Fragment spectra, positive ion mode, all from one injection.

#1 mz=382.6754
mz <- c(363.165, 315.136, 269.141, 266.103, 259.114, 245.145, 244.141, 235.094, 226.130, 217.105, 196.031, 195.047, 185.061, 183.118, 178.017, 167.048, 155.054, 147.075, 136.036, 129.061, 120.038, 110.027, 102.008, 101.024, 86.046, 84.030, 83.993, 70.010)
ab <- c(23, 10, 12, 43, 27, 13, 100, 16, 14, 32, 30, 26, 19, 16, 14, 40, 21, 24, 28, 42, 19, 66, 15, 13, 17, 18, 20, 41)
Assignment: Fragments with one fitting formula: 147.075 C5H11N2O3+, 101.024 C4H5O3+. Formula: undetermined. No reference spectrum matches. Retention time: 2.5 min.

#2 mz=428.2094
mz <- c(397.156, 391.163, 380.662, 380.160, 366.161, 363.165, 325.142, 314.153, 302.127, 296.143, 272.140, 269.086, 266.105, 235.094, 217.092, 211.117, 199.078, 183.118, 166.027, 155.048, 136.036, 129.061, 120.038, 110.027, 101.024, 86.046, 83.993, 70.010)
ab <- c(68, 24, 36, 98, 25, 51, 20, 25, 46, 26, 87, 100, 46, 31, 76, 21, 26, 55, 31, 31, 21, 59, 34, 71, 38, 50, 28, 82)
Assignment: Fragments with one fitting formula: 101.024 C4H5O3+. Formula: undetermined. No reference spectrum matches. Retention time: 2.5 min.

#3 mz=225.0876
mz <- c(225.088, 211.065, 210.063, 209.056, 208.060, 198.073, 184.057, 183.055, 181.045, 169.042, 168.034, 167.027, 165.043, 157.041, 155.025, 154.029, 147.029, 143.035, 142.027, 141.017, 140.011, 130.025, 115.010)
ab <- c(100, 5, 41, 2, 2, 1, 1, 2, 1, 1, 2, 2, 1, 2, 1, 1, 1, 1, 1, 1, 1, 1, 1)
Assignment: Ranked ion formulas (unconfirmed): C10H13N2O4+, score 0.94. If right, neutral C10H12N2O4, [M+H]+. Assuming C10H13N2O4+: assigned ions: 209.056 C9H9N2O4+, 208.060 C10H10NO4+. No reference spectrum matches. Retention time: 2.9 min.

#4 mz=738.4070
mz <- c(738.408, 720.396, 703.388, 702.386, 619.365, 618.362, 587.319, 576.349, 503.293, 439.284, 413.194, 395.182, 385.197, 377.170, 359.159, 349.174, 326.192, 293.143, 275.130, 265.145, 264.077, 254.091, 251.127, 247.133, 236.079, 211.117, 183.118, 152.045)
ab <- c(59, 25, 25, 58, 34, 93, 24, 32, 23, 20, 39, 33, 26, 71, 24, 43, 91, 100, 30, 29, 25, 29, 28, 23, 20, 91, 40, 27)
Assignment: Precursor loses H2O to 720.396, 2 H2O to 702.386, C6H10O5 to 576.349. Ranked ion formulas (unconfirmed): C36H61NNaO13+, score 0.30. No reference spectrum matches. Retention time: 3.0 min.

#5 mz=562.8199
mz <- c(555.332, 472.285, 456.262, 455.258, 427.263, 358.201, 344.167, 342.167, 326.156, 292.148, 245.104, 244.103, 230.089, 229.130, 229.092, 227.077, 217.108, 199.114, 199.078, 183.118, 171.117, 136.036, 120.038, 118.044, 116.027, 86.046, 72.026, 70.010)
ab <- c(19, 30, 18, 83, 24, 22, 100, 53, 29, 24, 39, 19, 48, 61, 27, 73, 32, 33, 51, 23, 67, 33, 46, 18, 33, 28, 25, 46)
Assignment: Fragments with one fitting formula: 171.117 C13H15+. Formula: undetermined. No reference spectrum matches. Retention time: 3.5 min.

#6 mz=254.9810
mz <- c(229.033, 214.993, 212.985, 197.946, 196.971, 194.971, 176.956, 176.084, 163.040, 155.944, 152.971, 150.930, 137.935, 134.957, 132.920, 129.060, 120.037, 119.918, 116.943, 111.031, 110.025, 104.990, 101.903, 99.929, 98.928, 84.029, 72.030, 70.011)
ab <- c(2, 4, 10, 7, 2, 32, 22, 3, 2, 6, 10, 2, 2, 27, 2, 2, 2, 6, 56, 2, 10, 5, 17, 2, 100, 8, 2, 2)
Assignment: Reads as inorganic or metal-containing ion. Retention time: 3.9 min.

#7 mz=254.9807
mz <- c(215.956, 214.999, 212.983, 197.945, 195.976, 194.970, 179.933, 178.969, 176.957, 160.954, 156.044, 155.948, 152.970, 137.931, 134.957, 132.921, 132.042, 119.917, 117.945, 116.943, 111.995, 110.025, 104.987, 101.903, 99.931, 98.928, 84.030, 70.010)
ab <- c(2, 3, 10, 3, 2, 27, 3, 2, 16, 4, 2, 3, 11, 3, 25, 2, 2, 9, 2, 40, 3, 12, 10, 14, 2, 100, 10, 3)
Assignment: Reads as inorganic or metal-containing ion. Retention time: 3.9 min.

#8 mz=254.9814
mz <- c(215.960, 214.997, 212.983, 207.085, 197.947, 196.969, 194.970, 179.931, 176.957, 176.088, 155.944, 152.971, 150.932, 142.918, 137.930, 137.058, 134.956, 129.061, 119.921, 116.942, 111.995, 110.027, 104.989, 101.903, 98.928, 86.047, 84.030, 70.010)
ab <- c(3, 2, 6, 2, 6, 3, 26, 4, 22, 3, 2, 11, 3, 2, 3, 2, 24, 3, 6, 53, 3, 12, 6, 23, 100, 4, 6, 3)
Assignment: Reads as inorganic or metal-containing ion. Retention time: 3.9 min.

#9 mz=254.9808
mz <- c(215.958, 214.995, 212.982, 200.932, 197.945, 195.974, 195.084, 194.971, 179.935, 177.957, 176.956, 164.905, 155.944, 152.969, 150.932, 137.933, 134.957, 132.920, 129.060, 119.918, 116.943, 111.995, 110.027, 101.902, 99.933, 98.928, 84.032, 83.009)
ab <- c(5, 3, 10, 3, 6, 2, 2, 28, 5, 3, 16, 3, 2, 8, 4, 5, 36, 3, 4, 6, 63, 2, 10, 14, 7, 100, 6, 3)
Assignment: Reads as inorganic or metal-containing ion. Retention time: 4.0 min.

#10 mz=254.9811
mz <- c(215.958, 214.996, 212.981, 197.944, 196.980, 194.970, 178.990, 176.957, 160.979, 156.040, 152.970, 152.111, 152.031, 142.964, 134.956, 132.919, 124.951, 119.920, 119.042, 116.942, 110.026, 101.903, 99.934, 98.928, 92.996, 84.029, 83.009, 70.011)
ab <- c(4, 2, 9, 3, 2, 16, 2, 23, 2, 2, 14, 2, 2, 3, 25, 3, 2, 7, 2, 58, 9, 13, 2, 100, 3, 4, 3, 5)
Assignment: Reads as inorganic or metal-containing ion. Retention time: 4.1 min.

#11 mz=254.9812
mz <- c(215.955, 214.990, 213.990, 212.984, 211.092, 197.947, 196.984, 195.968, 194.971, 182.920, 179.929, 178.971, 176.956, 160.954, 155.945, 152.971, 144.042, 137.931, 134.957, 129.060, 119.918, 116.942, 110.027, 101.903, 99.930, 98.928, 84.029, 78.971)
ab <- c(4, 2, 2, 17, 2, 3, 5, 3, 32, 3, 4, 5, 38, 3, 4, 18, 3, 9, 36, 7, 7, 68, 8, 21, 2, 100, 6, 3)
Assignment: Reads as inorganic or metal-containing ion. Retention time: 4.3 min.

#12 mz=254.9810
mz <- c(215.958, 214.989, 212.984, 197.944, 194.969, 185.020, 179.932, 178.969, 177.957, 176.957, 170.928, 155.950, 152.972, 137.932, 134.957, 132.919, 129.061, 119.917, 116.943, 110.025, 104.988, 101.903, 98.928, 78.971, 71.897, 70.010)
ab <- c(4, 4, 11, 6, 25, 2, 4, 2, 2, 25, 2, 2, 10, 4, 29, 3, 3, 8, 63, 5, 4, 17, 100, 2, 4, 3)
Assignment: Reads as inorganic or metal-containing ion. Retention time: 4.3 min.

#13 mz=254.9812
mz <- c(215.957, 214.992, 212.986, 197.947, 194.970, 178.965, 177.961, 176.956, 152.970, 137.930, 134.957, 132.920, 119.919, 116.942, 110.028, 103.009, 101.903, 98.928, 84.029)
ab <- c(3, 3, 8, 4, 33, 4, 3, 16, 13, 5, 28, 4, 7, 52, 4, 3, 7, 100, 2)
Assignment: Reads as inorganic or metal-containing ion. Retention time: 4.5 min.

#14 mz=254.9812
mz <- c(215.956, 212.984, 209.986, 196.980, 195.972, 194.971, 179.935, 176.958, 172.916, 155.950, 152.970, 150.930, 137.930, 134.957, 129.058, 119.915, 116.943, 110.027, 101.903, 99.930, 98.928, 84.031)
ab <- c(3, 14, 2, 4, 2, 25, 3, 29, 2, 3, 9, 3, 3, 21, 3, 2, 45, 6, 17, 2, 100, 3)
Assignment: Reads as inorganic or metal-containing ion. Retention time: 4.5 min.

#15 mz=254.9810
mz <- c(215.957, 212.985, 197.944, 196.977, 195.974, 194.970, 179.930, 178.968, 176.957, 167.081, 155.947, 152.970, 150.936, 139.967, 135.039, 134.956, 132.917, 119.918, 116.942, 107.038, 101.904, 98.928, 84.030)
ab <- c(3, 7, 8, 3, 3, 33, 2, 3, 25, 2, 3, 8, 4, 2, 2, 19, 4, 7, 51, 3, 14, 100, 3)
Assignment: Reads as inorganic or metal-containing ion. Retention time: 4.5 min.

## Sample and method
MS platform: impact HD
Preparation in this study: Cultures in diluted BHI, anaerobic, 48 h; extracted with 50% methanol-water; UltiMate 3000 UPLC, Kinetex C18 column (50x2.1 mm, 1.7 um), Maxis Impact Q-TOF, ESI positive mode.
Extract: 50% methanol-water
Treatment: coffee extract
Time: 48 h
Run type: medium control
Medium: diluted BHI
Setting: anaerobic
Data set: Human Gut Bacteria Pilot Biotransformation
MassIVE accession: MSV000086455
